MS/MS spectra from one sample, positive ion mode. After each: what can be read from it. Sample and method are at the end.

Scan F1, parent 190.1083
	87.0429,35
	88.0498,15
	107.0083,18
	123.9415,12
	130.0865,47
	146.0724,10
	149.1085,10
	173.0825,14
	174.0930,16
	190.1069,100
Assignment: Best ion formula, uncertain: C8H16NO4+. It comes off at 9.6 min.

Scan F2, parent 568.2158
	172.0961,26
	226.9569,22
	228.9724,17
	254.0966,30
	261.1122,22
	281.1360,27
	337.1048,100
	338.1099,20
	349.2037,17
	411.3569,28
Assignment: Unassigned. It comes off at 9.6 min.

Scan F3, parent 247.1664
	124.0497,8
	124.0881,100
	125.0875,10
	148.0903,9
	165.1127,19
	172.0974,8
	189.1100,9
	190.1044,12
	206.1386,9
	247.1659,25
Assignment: Possibly a dimer of the ion at 124.0881. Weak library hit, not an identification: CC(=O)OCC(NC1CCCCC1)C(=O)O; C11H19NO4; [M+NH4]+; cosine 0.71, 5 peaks. Tentative formulas, best first: C11H23N2O4+ (score 0.13, explains 51%). It comes off at 9.9 min.

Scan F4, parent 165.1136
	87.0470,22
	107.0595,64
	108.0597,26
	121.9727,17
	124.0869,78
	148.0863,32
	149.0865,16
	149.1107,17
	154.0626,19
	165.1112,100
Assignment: Tentative formulas, best first: C8H13N4+ (score 0.85, explains 42%). Assuming C8H13N4+: main product ions: 148.0863 C8H10N3+, 124.0869 C6H10N3+, 107.0595 C6H7N2+. Precursor loses NH3 to 148.0863. It comes off at 10.0 min.

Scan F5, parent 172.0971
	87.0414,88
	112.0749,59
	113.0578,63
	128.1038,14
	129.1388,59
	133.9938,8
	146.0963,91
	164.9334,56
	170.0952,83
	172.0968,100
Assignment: Best ion formula, uncertain: C8H14NO3+. This scan alone may not settle the call. It comes off at 9.8 min.

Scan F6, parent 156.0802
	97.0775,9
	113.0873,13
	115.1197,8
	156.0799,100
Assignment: Best ion formula, uncertain: C11H10N+. This scan alone may not settle the call. It comes off at 9.9 min.

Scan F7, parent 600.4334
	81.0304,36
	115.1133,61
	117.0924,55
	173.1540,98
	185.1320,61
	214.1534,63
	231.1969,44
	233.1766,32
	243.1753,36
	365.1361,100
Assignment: Fragments with one fitting formula: 117.0924 C6H13O2+, 115.1133 C7H15O+. It comes off at 8.9 min.

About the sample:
Sample origin: Homo sapiens
Instrument: maXis (Bruker Daltonics maXis series)
Study design: Human stool samples were profiled to compare high and low biomass swab and extraction approaches by LC-MS/MS. Runs include a dilution series of a stool sample and plate-based swab extractions.
Preparation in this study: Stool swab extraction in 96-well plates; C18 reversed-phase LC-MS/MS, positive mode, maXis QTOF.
Sample metadata: material: human stool
Data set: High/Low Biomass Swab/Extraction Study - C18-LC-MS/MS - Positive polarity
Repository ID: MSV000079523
